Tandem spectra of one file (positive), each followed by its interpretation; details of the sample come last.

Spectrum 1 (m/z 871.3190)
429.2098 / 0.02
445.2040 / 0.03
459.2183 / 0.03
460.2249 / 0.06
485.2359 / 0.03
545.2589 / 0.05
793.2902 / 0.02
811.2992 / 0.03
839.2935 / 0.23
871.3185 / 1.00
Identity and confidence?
Losses from the precursor: CH4O to 839.2935, C2H4O2 to 811.2992. Energy setting: 27.5.

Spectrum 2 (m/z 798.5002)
81.0706 / 0.35 [C6H9+]
85.0291 / 0.34 [C4H5O2+]
95.0861 / 0.63 [C7H11+]
107.0860 / 0.29 [C8H11+]
109.1016 / 0.38 [C8H13+]
121.1015 / 0.30 [C9H13+]
141.0184 / 0.61 [C6H5O4+]
163.0603 / 0.73 [C6H11O5+]
407.3675 / 0.28 [C30H47+]
425.3779 / 1.00 [C30H49O+]
What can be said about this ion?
Tentatively CC1(C)CCC2(C)C(O)CC3(C)C(=CCC4C5(C)CCC(OC6OC(C(=O)O)C(O)C(O)C6OC6OC(CO)C(O)C(O)C6O)C(C)(C)C5CCC43C)C2C1 or a related isomer (C42H68O13, [M+NH4]+). Likely class: Prenol lipids. Energy setting: 27.5.
Possible structures for C42H68O13 [M+NH4]+ (probability): Azukisaponin I, CC1(C)CC(O)C2(C)CCC3(C)C(=CCC4C5(C)CCC(OC6OC(C(=O)O)C(O)C(O)C6OC6OC(CO)C(O)C(O)C6O)C(C)(C)C5CCC43C)C2C1: 0.20 | CC1(C)CCC2(C)C(O)CC3(C)C(=CCC4C5(C)CCC(OC6OC(C(=O)O)C(O)C(O)C6OC6OC(CO)C(O)C(O)C6O)C(C)(C)C5CCC43C)C2C1: 0.05 | CC1(C)CCC2(CO)CCC3(C)C(=CCC4C5(C)CCC(OC6OC(C(=O)O)C(O)C(OC7OC(CO)C(O)C(O)C7O)C6O)C(C)(C)C5CCC43C)C2C1 (in silico): 0.03 | none of these: 0.72

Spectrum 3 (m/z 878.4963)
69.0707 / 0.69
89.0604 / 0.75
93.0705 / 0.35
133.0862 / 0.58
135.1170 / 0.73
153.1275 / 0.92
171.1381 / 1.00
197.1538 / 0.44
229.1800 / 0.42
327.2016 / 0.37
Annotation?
Fragments with one fitting formula: 171.1381 C10H19O2+, 153.1275 C10H17O+, 135.1170 C10H15+, 133.0862 C6H13O3+, 93.0705 C7H9+, 89.0604 C4H9O2+. Possible markers: 133.0862 (polyethylene glycol unit), 89.0604 (polyethylene glycol unit). Energy setting: 27.5.

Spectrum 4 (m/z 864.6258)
71.0864 / 0.83 [C5H11+]
85.1019 / 0.88 [C6H13+]
87.0448 / 0.23 [C4H7O2+]
89.0604 / 1.00 [C4H9O2+]
133.0862 / 0.81 [C6H13O3+]
177.1124 / 0.37 [C8H17O4+]
199.2059 / 0.22 [C13H27O+]
257.2481 / 0.11 [C16H33O2+]
591.3605 / 0.11 [C26H55O14+]
864.6313 / 0.13 [C42H90NO16+ (precursor)]
What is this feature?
Ion C42H90NO16+, likely [M+NH4]+ of C42H86O16; structure open. Likely class: Organooxygen compounds. Energy setting: 27.5.
Possible structures for C42H86O16 [M+NH4]+ (probability): CCCCCCCCCCCCOCCOCCOCCOCCOCCOCCOCCOCCOCCOCCOCCOCCOCCOCCOCCO: 0.30 | none of these: 0.70

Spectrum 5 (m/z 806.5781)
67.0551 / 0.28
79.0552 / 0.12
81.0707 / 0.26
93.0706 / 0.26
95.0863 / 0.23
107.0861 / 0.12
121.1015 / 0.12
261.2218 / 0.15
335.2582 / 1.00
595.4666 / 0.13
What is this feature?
Fragments with one fitting formula: 121.1015 C9H13+, 107.0861 C8H11+, 95.0863 C7H11+, 93.0706 C7H9+. Energy setting: 27.5.

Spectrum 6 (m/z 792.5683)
57.0708 / 0.31 [C4H9+]
59.0501 / 0.15 [C3H7O+]
71.0864 / 0.61 [C5H11+]
85.1019 / 0.33 [C6H13+]
87.0448 / 0.17 [C4H7O2+]
89.0604 / 1.00 [C4H9O2+]
131.0706 / 0.08 [C6H11O3+]
133.0861 / 0.70 [C6H13O3+]
177.1124 / 0.34 [C8H17O4+]
591.3595 / 0.06 [C26H55O14+]
Identity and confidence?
Tentatively CCCCCCCCCCOCCOCCOCCOCCOCCOCCOCCOCCOCCOCCOCCOCCOCCOCCO or a related isomer (C38H78O15, [M+NH4]+). Likely class: Organooxygen compounds. Energy setting: 27.5.
Possible structures for C38H78O15 [M+NH4]+ (probability): CCCCCCCCCCOCCOCCOCCOCCOCCOCCOCCOCCOCCOCCOCCOCCOCCOCCO: 0.69 | none of these: 0.31

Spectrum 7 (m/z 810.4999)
67.0540 / 0.11 [C5H7+]
70.0648 / 0.74 [C4H8N+]
79.0538 / 0.07 [C6H7+]
81.0693 / 0.08 [C6H9+]
254.1754 / 0.10 [C14H24NO3+]
296.1860 / 0.10 [C16H26NO4+]
314.1963 / 0.11 [C16H28NO5+]
388.2323 / 0.12 [C19H34NO7+]
648.4473 / 1.00 [C37H62NO8+]
810.5004 / 0.52 [C43H72NO13+ (precursor)]
What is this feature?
Ion formula probably C43H72NO13+. Energy setting: 27.5.

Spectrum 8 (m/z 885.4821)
69.0343 / 0.04 [C4H5O+]
73.0292 / 0.04 [C3H5O2+]
85.0291 / 0.06 [C4H5O2+]
97.0290 / 0.05 [C5H5O2+]
405.1367 / 0.05 [C15H26NaO11+]
467.1894 / 0.08 [C21H32NaO10+]
497.3097 / 0.04 [C25H46NaO8+]
629.2424 / 0.07 [C27H42NaO15+]
659.3609 / 0.04 [C31H56NaO13+]
885.4819 / 1.00 [C43H74NaO17+ (precursor)]
Best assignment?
Ion C43H74NaO17+, likely [M+Na]+ of C43H74O17; structure open. Energy setting: 27.5.

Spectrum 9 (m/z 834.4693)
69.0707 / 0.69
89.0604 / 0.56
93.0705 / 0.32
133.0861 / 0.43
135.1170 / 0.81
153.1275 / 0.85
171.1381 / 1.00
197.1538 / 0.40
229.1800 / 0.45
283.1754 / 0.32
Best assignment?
Fragments with one fitting formula: 171.1381 C10H19O2+, 153.1275 C10H17O+, 135.1170 C10H15+, 133.0861 C6H13O3+, 93.0705 C7H9+, 89.0604 C4H9O2+. Possible markers: 133.0861 (polyethylene glycol unit), 89.0604 (polyethylene glycol unit). Energy setting: 27.5.

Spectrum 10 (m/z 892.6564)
71.0863 / 1.00 [C5H11+]
85.1019 / 0.88 [C6H13+]
87.0447 / 0.17 [C4H7O2+]
89.0603 / 0.71 [C4H9O2+]
99.1174 / 0.16 [C7H15+]
117.0913 / 0.18 [C6H13O2+]
133.0861 / 0.67 [C6H13O3+]
177.1123 / 0.26 [C8H17O4+]
213.2212 / 0.24 [C14H29O+]
271.2634 / 0.28 [C17H35O2+]
What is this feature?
Ion C44H94NO16+, likely [M+NH4]+ of C44H90O16; structure open. Likely class: Organooxygen compounds. Energy setting: 27.5.
Possible structures for C44H90O16 [M+NH4]+ (probability): CCCCCCCCCCCCCCOCCOCCOCCOCCOCCOCCOCCOCCOCCOCCOCCOCCOCCOCCOCCO: 0.30 | none of these: 0.70

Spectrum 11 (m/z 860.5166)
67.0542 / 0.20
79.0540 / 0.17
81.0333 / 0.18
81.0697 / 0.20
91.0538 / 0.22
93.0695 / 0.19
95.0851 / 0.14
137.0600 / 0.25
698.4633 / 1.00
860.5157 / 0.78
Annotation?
Losses from the precursor: C6H10O5 to 698.4633. Fragments with one fitting formula: 95.0851 C7H11+, 93.0695 C7H9+, 91.0538 C7H7+, 81.0697 C6H9+, 79.0540 C6H7+, 67.0542 C5H7+. Possible markers: 91.0538 (benzyl or tropylium). Energy setting: 27.5.

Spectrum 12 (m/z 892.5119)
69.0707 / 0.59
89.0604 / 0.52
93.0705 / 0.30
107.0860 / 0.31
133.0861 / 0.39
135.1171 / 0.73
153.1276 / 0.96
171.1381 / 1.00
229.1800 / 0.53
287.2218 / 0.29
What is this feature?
Fragments with one fitting formula: 171.1381 C10H19O2+, 153.1276 C10H17O+, 135.1171 C10H15+, 133.0861 C6H13O3+, 107.0860 C8H11+, 93.0705 C7H9+, 89.0604 C4H9O2+. Possible markers: 133.0861 (polyethylene glycol unit), 89.0604 (polyethylene glycol unit). Energy setting: 27.5.

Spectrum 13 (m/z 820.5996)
57.0708 / 0.95 [C4H9+]
59.0501 / 0.30 [C3H7O+]
71.0864 / 0.94 [C5H11+]
85.1019 / 0.89 [C6H13+]
87.0447 / 0.17 [C4H7O2+]
89.0604 / 1.00 [C4H9O2+]
133.0862 / 0.81 [C6H13O3+]
141.1639 / 0.11 [C10H21+]
177.1124 / 0.35 [C8H17O4+]
199.2058 / 0.22 [C13H27O+]
Annotation?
Ion C40H86NO15+, likely [M+NH4]+ of C40H82O15; structure open. Energy setting: 27.5.
Possible structures for C40H82O15 [M+NH4]+ (probability): CCCCCCCCCCCCOCCOCCOCCOCCOCCOCCOCCOCCOCCOCCOCCOCCOCCOCCO: 0.30 | none of these: 0.70

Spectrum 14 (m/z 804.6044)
57.0708 / 1.00 [C4H9+]
59.0500 / 0.31 [C3H7O+]
71.0864 / 0.72 [C5H11+]
85.1019 / 0.59 [C6H13+]
89.0604 / 0.43 [C4H9O2+]
117.0914 / 0.13 [C6H13O2+]
133.0861 / 0.37 [C6H13O3+]
177.1123 / 0.17 [C8H17O4+]
213.2214 / 0.17 [C14H29O+]
271.2629 / 0.20 [C17H35O2+]
What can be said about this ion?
Ion C40H86NO14+, likely [M+NH4]+ of C40H82O14; structure open. Likely class: Organooxygen compounds. Energy setting: 27.5.
Possible structures for C40H82O14 [M+NH4]+ (probability): CCCCCCCCOCC(C)OCC(C)OCC(C)OCC(C)OCC(C)OCC(C)OCCOCCOCCOCCOCCOCCOCCO (in silico): 0.15 | CCCCCCCCCCOCC(C)OCC(C)OCC(C)OCC(C)OCCOCCOCCOCCOCCOCCOCCOCCOCCO (in silico): 0.04 | none of these: 0.81

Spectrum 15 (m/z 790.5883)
57.0708 / 1.00 [C4H9+]
59.0500 / 0.41 [C3H7O+]
71.0864 / 0.93 [C5H11+]
85.1019 / 0.86 [C6H13+]
89.0604 / 0.61 [C4H9O2+]
117.0914 / 0.18 [C6H13O2+]
133.0862 / 0.48 [C6H13O3+]
177.1124 / 0.21 [C8H17O4+]
199.2058 / 0.27 [C13H27O+]
257.2475 / 0.30 [C16H33O2+]
Best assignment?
Ion C39H84NO14+, likely [M+NH4]+ of C39H80O14; structure open. Energy setting: 27.5.
Possible structures for C39H80O14 [M+NH4]+ (probability): CCCCCCCCCCOCC(C)OCC(C)OCC(C)OCCOCCOCCOCCOCCOCCOCCOCCOCCOCCO (in silico): 0.15 | CCCCCCCCCCCCCOCCOCCOCCOCCOCCOCCOCCOCCOCCOCCOCCOCCOCCO: 0.03 | none of these: 0.82

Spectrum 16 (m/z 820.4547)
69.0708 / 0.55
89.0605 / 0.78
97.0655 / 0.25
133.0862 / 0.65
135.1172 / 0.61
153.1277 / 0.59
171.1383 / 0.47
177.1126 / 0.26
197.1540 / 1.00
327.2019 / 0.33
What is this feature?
Fragments with one fitting formula: 171.1383 C10H19O2+, 153.1277 C10H17O+, 135.1172 C10H15+, 133.0862 C6H13O3+, 97.0655 C6H9O+, 89.0605 C4H9O2+. Possible markers: 133.0862 (polyethylene glycol unit), 89.0605 (polyethylene glycol unit). Energy setting: 27.5.

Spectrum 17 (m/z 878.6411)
71.0863 / 0.98 [C5H11+]
85.1019 / 1.00 [C6H13+]
87.0446 / 0.17 [C4H7O2+]
89.0603 / 0.80 [C4H9O2+]
117.0914 / 0.19 [C6H13O2+]
133.0861 / 0.67 [C6H13O3+]
141.1637 / 0.14 [C10H21+]
177.1124 / 0.32 [C8H17O4+]
199.2058 / 0.31 [C13H27O+]
257.2479 / 0.33 [C16H33O2+]
What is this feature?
Tentatively CCCCCCCCCCCCCOCCOCCOCCOCCOCCOCCOCCOCCOCCOCCOCCOCCOCCOCCOCCO or a related isomer (C43H88O16, [M+NH4]+). Likely class: Organooxygen compounds. Energy setting: 27.5.
Possible structures for C43H88O16 [M+NH4]+ (probability): CCCCCCCCCCCCCOCCOCCOCCOCCOCCOCCOCCOCCOCCOCCOCCOCCOCCOCCOCCO: 0.14 | none of these: 0.86

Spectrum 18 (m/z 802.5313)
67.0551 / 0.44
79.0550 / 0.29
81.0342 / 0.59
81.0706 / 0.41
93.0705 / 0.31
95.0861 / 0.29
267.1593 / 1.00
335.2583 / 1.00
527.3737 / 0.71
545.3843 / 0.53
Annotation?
Fragments with one fitting formula: 95.0861 C7H11+, 93.0705 C7H9+, 81.0706 C6H9+, 81.0342 C5H5O+, 79.0550 C6H7+. Energy setting: 27.5.

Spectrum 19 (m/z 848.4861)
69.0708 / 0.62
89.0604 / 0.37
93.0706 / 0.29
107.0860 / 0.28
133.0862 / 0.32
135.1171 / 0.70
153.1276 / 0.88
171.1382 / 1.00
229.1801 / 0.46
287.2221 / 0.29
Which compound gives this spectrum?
Fragments with one fitting formula: 171.1382 C10H19O2+, 153.1276 C10H17O+, 135.1171 C10H15+, 133.0862 C6H13O3+, 107.0860 C8H11+, 93.0706 C7H9+, 89.0604 C4H9O2+. Possible markers: 133.0862 (polyethylene glycol unit), 89.0604 (polyethylene glycol unit). Energy setting: 27.5.

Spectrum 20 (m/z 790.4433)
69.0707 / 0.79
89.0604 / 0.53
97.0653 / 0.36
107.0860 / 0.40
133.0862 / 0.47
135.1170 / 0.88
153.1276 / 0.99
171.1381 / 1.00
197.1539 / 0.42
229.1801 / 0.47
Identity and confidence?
Fragments with one fitting formula: 171.1381 C10H19O2+, 153.1276 C10H17O+, 135.1170 C10H15+, 133.0862 C6H13O3+, 107.0860 C8H11+, 97.0653 C6H9O+, 89.0604 C4H9O2+. Possible markers: 133.0862 (polyethylene glycol unit), 89.0604 (polyethylene glycol unit). Energy setting: 27.5.

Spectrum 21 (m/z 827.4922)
67.0552 / 0.09 [C5H7+]
79.0551 / 0.06 [C6H7+]
81.0706 / 0.08 [C6H9+]
85.0291 / 0.05 [C4H5O2+]
91.0549 / 0.05 [C7H7+]
93.0704 / 0.06 [C7H9+]
95.0861 / 0.07 [C7H11+]
519.2928 / 0.05 [C27H44NaO8+]
549.2687 / 0.05
827.4919 / 1.00 [C45H72NaO12+ (precursor)]
Which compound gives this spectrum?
Ion C45H72NaO12+, likely [M+Na]+ of C45H72O12; structure open. Energy setting: 27.5.

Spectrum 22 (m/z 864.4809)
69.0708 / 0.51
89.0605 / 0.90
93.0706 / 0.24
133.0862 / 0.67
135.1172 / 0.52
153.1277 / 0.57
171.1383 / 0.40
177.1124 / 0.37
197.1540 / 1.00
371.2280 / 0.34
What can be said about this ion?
Fragments with one fitting formula: 171.1383 C10H19O2+, 153.1277 C10H17O+, 135.1172 C10H15+, 133.0862 C6H13O3+, 93.0706 C7H9+, 89.0605 C4H9O2+. Possible markers: 133.0862 (polyethylene glycol unit), 89.0605 (polyethylene glycol unit). Energy setting: 27.5.

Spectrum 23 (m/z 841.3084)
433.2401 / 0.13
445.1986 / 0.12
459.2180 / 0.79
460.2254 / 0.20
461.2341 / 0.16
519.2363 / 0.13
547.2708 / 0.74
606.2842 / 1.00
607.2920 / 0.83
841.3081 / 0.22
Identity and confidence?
No confident match or formula. Energy setting: 27.5.

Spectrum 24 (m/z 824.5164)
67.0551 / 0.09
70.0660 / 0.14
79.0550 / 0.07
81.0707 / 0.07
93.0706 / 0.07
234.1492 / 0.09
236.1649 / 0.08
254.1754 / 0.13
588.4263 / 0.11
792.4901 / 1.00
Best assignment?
Losses from the precursor: CH4O to 792.4901. Fragments with one fitting formula: 93.0706 C7H9+. Energy setting: 27.5.

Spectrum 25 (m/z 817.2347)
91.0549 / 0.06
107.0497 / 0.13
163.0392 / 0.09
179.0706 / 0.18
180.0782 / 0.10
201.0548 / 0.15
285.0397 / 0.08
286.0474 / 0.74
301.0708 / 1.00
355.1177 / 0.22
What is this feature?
Fragments with one fitting formula: 107.0497 C7H7O+, 91.0549 C7H7+. Energy setting: 27.5.

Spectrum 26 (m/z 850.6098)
59.0501 / 0.11 [C3H7O+]
67.0550 / 0.08 [C5H7+]
71.0864 / 0.42 [C5H11+]
85.1019 / 0.36 [C6H13+]
87.0447 / 0.23 [C4H7O2+]
89.0604 / 1.00 [C4H9O2+]
131.0705 / 0.07 [C6H11O3+]
133.0861 / 0.73 [C6H13O3+]
177.1123 / 0.30 [C8H17O4+]
850.6149 / 0.08 [C41H88NO16+ (precursor)]
Best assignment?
Tentatively CCCCCCCCCCCOCCOCCOCCOCCOCCOCCOCCOCCOCCOCCOCCOCCOCCOCCOCCO or a related isomer (C41H84O16, [M+NH4]+). Likely class: Organooxygen compounds. Energy setting: 27.5.
Possible structures for C41H84O16 [M+NH4]+ (probability): CCCCCCCCCCCOCCOCCOCCOCCOCCOCCOCCOCCOCCOCCOCCOCCOCCOCCOCCO: 0.40 | none of these: 0.60

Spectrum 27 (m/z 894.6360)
71.0864 / 0.36 [C5H11+]
85.1019 / 0.33 [C6H13+]
87.0447 / 0.21 [C4H7O2+]
89.0604 / 1.00 [C4H9O2+]
117.0916 / 0.07 [C6H13O2+]
133.0862 / 0.71 [C6H13O3+]
175.0970 / 0.07 [C8H15O4+]
177.1124 / 0.33 [C8H17O4+]
221.1385 / 0.08 [C10H21O5+]
894.6400 / 0.09 [C43H92NO17+ (precursor)]
Identity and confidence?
Tentatively CCCCCCCCCCCOCCOCCOCCOCCOCCOCCOCCOCCOCCOCCOCCOCCOCCOCCOCCOCCO or a related isomer (C43H88O17, [M+NH4]+). Likely class: Organooxygen compounds. Energy setting: 27.5.
Possible structures for C43H88O17 [M+NH4]+ (probability): CCCCCCCCCCCOCCOCCOCCOCCOCCOCCOCCOCCOCCOCCOCCOCCOCCOCCOCCOCCO: 0.68 | none of these: 0.32

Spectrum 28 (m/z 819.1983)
69.0344 / 0.03
81.0342 / 0.05 [C5H5O+]
85.0291 / 0.04
97.0290 / 0.06 [C5H5O2+]
109.0288 / 0.10 [C6H5O2+]
127.0393 / 0.58 [C6H7O3+]
168.0053 / 0.02
285.0391 / 0.05 [C15H9O6+]
286.0473 / 0.54 [C15H10O6+•]
301.0707 / 1.00 [C16H13O6+]
Annotation?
Ion formula probably C37H39O21+. Energy setting: 27.5.

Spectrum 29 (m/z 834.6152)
59.0501 / 0.36 [C3H7O+]
71.0864 / 1.00 [C5H11+]
85.1019 / 0.94 [C6H13+]
89.0604 / 0.71 [C4H9O2+]
117.0915 / 0.17 [C6H13O2+]
133.0862 / 0.58 [C6H13O3+]
141.1641 / 0.13 [C10H21+]
177.1123 / 0.23 [C8H17O4+]
199.2060 / 0.26 [C13H27O+]
257.2480 / 0.33 [C16H33O2+]
What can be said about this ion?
Tentatively CCCCCCCCCCCCCOCCOCCOCCOCCOCCOCCOCCOCCOCCOCCOCCOCCOCCOCCO or a related isomer (C41H84O15, [M+NH4]+). Likely class: Organooxygen compounds. Energy setting: 27.5.
Possible structures for C41H84O15 [M+NH4]+ (probability): CCCCCCCCCCCCCOCCOCCOCCOCCOCCOCCOCCOCCOCCOCCOCCOCCOCCOCCO: 0.15 | CCCCCCCCCCOCC(C)OCC(C)OCC(C)OCCOCCOCCOCCOCCOCCOCCOCCOCCOCCOCCO (in silico): 0.10 | none of these: 0.75

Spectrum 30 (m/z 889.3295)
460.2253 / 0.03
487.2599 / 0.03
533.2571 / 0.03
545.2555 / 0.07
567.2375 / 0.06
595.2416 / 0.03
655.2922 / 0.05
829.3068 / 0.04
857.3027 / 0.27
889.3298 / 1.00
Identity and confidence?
Losses from the precursor: CH4O to 857.3027. Energy setting: 27.5.

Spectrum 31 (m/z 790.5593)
60.0817 / 0.07 [C3H10N+]
71.0738 / 0.03
81.0706 / 0.03
86.0971 / 0.31 [C5H12N+]
98.9848 / 0.03
100.0763 / 0.05 [C5H10NO+]
125.0001 / 0.21 [C2H6O4P+]
146.0814 / 0.12 [C6H12NO3+]
184.0735 / 1.00 [C5H15NO4P+]
790.5573 / 0.04 [C42H81NO10P+ (precursor)]
What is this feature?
A weak lead: PC 34:2;O2, C42H80NO10P, [M+H]+. Energy setting: 27.5.

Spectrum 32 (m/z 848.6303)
59.0500 / 0.40 [C3H7O+]
71.0864 / 1.00 [C5H11+]
85.1019 / 0.77 [C6H13+]
87.0448 / 0.16 [C4H7O2+]
89.0603 / 0.64 [C4H9O2+]
117.0914 / 0.16 [C6H13O2+]
133.0861 / 0.53 [C6H13O3+]
177.1123 / 0.22 [C8H17O4+]
213.2216 / 0.26 [C14H29O+]
271.2634 / 0.33 [C17H35O2+]
Identity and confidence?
Ion formula probably C42H90NO15+. Energy setting: 27.5.
Possible structures for C42H86O15 [M+NH4]+ (probability): CCCCCCCCCCOCC(C)OCC(C)OCC(C)OCC(C)OCCOCCOCCOCCOCCOCCOCCOCCOCCOCCO (in silico): 0.21 | none of these: 0.79

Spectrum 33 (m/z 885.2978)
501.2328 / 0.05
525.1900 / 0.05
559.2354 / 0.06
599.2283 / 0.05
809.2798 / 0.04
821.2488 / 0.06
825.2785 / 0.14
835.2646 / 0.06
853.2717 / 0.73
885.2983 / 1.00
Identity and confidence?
Losses from the precursor: CH4O to 853.2717, C2H4O2 to 825.2785. Energy setting: 27.5.

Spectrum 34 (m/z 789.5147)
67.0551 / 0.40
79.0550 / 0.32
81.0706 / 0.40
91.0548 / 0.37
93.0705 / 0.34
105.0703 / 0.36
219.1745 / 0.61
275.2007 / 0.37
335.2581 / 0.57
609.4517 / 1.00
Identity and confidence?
Losses from the precursor: C6H12O6 to 609.4517. Fragments with one fitting formula: 105.0703 C8H9+, 93.0705 C7H9+, 91.0548 C7H7+, 81.0706 C6H9+, 79.0550 C6H7+. Possible markers: 91.0548 (benzyl or tropylium). Energy setting: 27.5.
